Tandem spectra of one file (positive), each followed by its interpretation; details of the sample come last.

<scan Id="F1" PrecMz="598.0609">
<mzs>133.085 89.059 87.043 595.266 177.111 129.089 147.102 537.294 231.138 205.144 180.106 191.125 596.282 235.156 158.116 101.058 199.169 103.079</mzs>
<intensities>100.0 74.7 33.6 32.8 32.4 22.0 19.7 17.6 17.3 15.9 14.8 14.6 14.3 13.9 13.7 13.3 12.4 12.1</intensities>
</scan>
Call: By mass alone: 133.085 C6H13O3+, 89.059 C4H9O2+, 87.043 C4H7O2+. Possible markers: 133.085 (polyethylene glycol unit), 89.059 (polyethylene glycol unit). tR 5.6 min.

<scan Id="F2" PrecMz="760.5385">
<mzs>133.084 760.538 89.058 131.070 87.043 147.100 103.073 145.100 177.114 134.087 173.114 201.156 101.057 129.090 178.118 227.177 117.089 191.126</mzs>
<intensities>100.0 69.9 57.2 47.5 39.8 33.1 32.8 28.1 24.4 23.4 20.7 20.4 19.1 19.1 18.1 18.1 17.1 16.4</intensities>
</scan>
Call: By mass alone: 145.100 C11H13+, 131.070 C6H11O3+, 87.043 C4H7O2+. tR 5.7 min.

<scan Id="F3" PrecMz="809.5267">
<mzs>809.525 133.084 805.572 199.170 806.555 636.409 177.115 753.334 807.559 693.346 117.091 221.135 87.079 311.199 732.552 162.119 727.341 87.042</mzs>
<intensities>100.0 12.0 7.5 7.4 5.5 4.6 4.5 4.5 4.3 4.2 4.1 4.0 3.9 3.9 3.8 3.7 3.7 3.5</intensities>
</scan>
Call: By mass alone: 87.042 C4H7O2+. tR 5.7 min.

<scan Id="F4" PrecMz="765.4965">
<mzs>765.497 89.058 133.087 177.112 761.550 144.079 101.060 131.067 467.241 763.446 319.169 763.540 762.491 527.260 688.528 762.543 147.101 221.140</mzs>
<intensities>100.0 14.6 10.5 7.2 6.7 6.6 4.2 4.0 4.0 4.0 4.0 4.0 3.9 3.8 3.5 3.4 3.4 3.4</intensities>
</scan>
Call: By mass alone: 101.060 C5H9O2+, 89.058 C4H9O2+. Possible markers: 89.058 (polyethylene glycol unit). tR 5.7 min.

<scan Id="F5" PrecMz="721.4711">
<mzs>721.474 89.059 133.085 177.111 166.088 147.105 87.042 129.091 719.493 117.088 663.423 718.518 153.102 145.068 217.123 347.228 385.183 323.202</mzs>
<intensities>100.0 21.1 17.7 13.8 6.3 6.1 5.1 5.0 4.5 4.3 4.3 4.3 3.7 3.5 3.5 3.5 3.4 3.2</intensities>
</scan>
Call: By mass alone: 153.102 C8H13N2O+, 89.059 C4H9O2+. Possible markers: 89.059 (polyethylene glycol unit). tR 5.7 min.

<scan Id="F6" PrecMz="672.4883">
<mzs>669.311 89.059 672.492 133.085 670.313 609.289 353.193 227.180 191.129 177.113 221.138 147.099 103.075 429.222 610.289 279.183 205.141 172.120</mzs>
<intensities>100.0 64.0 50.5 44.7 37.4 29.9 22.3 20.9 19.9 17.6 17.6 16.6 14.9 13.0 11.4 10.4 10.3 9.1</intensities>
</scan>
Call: By mass alone: 89.059 C4H9O2+. Possible markers: 89.059 (polyethylene glycol unit). tR 5.8 min.

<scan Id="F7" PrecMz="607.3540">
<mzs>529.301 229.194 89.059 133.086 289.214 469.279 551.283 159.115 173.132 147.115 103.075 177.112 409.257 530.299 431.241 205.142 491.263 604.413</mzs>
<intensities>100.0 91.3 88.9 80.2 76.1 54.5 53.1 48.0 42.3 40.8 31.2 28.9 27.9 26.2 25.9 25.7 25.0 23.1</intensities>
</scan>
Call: By mass alone: 173.132 C13H17+, 147.115 C11H15+, 133.086 C6H13O3+, 103.075 C5H11O2+, 89.059 C4H9O2+. Possible markers: 133.086 (polyethylene glycol unit), 89.059 (polyethylene glycol unit). tR 6.0 min.

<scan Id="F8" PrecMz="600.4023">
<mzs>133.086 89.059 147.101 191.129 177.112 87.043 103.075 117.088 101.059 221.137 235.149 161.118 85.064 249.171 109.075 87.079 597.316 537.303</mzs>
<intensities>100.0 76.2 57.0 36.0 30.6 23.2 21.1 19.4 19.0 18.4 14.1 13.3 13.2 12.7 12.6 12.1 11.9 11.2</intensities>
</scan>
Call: By mass alone: 147.101 C7H15O3+, 133.086 C6H13O3+, 109.075 C6H9N2+, 89.059 C4H9O2+, 87.043 C4H7O2+. Possible markers: 133.086 (polyethylene glycol unit), 89.059 (polyethylene glycol unit). tR 6.0 min.

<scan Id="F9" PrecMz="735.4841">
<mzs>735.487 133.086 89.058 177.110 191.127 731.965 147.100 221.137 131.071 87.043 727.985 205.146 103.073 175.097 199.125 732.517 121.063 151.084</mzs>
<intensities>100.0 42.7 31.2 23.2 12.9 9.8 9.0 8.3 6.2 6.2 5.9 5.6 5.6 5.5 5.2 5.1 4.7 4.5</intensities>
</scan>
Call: By mass alone: 133.086 C6H13O3+, 89.058 C4H9O2+, 87.043 C4H7O2+. Possible markers: 133.086 (polyethylene glycol unit), 89.058 (polyethylene glycol unit). tR 6.1 min.

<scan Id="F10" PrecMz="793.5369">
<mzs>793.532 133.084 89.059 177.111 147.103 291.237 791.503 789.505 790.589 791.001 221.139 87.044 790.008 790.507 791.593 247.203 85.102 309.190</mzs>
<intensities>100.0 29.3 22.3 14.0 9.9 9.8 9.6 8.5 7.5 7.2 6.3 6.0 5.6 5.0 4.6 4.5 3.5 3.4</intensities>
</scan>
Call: By mass alone: 89.059 C4H9O2+, 87.044 C4H7O2+, 85.102 C6H13+. Possible markers: 89.059 (polyethylene glycol unit). tR 6.3 min.

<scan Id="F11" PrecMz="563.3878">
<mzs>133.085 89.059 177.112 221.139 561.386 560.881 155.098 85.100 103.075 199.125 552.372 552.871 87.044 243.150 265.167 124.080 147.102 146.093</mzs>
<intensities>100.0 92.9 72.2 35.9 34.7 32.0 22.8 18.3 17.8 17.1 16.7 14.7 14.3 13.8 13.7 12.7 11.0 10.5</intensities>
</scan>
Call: By mass alone: 147.102 C7H15O3+, 89.059 C4H9O2+, 87.044 C4H7O2+, 85.100 C6H13+. Possible markers: 89.059 (polyethylene glycol unit). tR 6.4 min.

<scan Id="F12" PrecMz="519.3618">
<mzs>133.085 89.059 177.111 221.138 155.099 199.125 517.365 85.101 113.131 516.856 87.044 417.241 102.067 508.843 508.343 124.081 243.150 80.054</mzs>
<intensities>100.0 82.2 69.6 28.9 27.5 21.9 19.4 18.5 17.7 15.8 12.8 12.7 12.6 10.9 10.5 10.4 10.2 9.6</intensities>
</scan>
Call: By mass alone: 113.131 C8H17+, 89.059 C4H9O2+, 87.044 C4H7O2+, 85.101 C6H13+. Possible markers: 89.059 (polyethylene glycol unit). tR 6.5 min.

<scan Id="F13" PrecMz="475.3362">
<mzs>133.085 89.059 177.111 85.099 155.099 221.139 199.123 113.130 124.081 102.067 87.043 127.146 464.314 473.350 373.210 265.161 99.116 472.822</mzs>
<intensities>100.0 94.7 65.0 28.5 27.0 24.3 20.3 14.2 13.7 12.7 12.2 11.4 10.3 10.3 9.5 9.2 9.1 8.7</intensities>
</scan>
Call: By mass alone: 99.116 C7H15+, 89.059 C4H9O2+, 87.043 C4H7O2+. Possible markers: 89.059 (polyethylene glycol unit). tR 6.5 min.

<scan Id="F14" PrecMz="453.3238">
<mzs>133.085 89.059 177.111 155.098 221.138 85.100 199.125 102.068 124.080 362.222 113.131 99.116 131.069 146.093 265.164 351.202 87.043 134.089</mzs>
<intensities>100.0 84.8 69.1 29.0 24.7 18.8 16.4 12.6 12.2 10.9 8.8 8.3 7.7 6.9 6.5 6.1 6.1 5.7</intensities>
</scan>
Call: Best ion formula, uncertain: C26H45O6+. Confidence 0.76. tR 6.6 min.
Assigned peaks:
265.164: C12H25O6+
131.069: C6H11O3+
113.131: C8H17+
99.116: C7H15+
87.043: C4H7O2+
85.100: C6H13+

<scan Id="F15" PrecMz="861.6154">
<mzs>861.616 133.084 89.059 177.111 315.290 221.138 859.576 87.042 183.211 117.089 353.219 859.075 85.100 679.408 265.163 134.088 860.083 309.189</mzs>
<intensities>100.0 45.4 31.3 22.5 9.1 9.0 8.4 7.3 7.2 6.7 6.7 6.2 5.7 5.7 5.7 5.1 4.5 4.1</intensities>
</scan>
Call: By mass alone: 89.059 C4H9O2+, 85.100 C6H13+. Possible markers: 89.059 (polyethylene glycol unit). tR 6.6 min.

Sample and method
Sample origin: Homo sapiens
Instrument: maXis
Study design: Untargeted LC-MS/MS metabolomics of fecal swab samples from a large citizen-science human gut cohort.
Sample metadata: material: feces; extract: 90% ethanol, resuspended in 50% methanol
Study: AmericanGut3K dataset
